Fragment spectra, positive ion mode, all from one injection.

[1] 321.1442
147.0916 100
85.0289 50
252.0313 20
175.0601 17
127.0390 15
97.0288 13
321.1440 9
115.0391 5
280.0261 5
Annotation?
Likely formula C16H20N2O5 ([M+H]+, ion C16H21N2O5+). Confidence 0.76. Elutes at 3.0 min.
Annotated peaks: 321.1440 precursor; 175.0601 C7H11O5+; 147.0916 C9H11N2+; 127.0390 C6H7O3+; 115.0391 C5H7O3+; 97.0288 C5H5O2+; 85.0289 C4H5O2+
Candidates for C16H20N2O5 [M+H]+, with the chance of each: CC(=O)OC1C(O)C(CO)OC1n1cnc2cc(C)c(C)cc21 (in silico) 0.13; none of these 0.87

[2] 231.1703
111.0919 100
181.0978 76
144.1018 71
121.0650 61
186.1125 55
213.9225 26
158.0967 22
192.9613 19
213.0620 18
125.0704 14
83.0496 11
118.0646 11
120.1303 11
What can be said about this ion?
Best ion formula, uncertain: C11H23N2O3+. Confidence 0.64. Elutes at 2.8 min.
Annotated peaks: 186.1125 C9H16NO3+ (C2H7N lost); 144.1018 C7H14NO2+ (C4H9NO lost); 125.0704 C6H9N2O+; 121.0650 C8H9O+; 118.0646 C8H8N+; 111.0919 C6H11N2+; 83.0496 C5H7O+
Candidates for C11H22N2O3 [M+H]+, with the chance of each: 1,3-dimorpholin-4-ylpropan-2-ol, OC(CN1CCOCC1)CN1CCOCC1 0.17; none of these 0.83

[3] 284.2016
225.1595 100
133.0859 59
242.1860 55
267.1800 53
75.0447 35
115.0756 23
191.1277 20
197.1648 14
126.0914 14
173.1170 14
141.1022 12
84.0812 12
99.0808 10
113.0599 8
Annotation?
Low-mass fragments fit 84.0812 C5H10N+, 75.0447 C3H7O2+. Formula: undetermined. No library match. Elutes at 3.2 min.

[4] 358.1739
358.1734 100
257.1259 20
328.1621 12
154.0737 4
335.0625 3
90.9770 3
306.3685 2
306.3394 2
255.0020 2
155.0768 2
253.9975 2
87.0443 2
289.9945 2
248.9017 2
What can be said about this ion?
Best ion formula, uncertain: C17H25N3NaO4+. Confidence 0.59. Elutes at 2.7 min.
Annotated peaks: 358.1734 precursor; 328.1621 C16H23N3NaO3+ (CH2O lost); 257.1259 C13H18N2NaO2+; 154.0737 C7H10N2O2+•; 87.0443 C4H7O2+

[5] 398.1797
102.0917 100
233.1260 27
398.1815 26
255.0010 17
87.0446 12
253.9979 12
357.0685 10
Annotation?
Low-mass fragments fit 87.0446 C4H7O2+. Candidate ion formulas, none certain: C19H28NO8+ (score 0.13, explains 62%). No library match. Elutes at 3.3 min.

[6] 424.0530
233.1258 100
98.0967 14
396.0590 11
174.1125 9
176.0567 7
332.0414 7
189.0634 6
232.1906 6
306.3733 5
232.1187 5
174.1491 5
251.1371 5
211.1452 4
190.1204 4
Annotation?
Mass differences fit CO to 396.0590. Low-mass fragments fit 98.0967 C6H12N+. Formula: undetermined. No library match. Elutes at 3.5 min.

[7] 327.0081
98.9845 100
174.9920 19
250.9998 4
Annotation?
Best ion formula, uncertain: C9H19Cl3O4P+. Elutes at 3.2 min.

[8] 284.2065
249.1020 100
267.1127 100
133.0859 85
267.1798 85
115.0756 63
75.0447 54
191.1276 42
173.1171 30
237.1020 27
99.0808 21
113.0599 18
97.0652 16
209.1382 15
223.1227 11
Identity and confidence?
Likely formula C12H26O6 ([M+NH4]+, ion C12H30NO6+). Confidence 0.94. Elutes at 3.0 min.
Annotated peaks: 267.1798 C12H27O6+ (NH3 lost); 209.1382 C9H21O5+ (C3H9NO lost); 191.1276 C9H19O4+ (C3H11NO2 lost); 173.1171 C9H17O3+; 133.0859 C6H13O3+; 115.0756 C6H11O2+; 113.0599 C6H9O2+; 99.0808 C6H11O+; 97.0652 C6H9O+; 75.0447 C3H7O2+

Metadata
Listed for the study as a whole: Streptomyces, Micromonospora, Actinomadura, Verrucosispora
Mass spectrometer: Q Exactive
Study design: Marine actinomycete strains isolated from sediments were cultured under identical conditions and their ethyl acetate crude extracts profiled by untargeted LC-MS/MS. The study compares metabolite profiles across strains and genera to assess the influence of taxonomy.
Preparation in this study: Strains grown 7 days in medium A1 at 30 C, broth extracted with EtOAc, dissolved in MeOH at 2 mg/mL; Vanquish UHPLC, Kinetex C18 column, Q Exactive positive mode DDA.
Medium: medium A1
Method: Q Exactive, C18, positive mode
Extract: ethyl acetate
Strain: PTE-010
Time: 7 days
Material: bacterial culture crude extract
Study: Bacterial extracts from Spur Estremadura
Keywords: Spur Estremadura, Bacteria, Marine bacteria
